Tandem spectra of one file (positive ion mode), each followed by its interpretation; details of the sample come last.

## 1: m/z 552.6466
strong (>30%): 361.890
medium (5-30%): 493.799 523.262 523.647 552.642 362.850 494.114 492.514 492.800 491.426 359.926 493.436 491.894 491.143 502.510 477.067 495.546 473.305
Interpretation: Likely inorganic or metal-containing ion. Eluted at 18.6 min.

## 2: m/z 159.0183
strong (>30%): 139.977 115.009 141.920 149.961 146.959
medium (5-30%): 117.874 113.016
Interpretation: Likely inorganic or metal-containing ion. Eluted at 18.7 min.

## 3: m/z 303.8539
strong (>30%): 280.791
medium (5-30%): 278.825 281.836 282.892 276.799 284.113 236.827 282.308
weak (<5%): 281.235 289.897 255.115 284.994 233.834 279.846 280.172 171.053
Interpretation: Likely inorganic or metal-containing ion. Eluted at 18.8 min.

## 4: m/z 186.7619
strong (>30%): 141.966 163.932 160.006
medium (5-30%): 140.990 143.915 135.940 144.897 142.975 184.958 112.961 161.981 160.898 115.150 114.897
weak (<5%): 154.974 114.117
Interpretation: Likely inorganic or metal-containing ion. Eluted at 18.8 min.

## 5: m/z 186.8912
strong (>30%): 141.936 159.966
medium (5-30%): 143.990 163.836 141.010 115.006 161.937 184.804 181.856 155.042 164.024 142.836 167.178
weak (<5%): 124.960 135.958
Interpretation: Likely inorganic or metal-containing ion. Eluted at 18.9 min.

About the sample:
Organism or sample type: Fungi
Instrument: amaZon X
Preparation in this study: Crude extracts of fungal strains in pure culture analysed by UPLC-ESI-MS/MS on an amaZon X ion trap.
Study design: Crude extracts of many fungal strains isolated from plant root endosphere were profiled by UPLC-ESI-MS/MS for chemotaxonomy. Each run is a different strain in pure culture.
Material: crude extract of pure fungal culture
Setting: root endosphere isolate
Method: UPLC-ESI-MS/MS, amaZon X
Data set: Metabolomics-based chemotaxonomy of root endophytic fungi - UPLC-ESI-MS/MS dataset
Keywords: Endophytes, Fungi
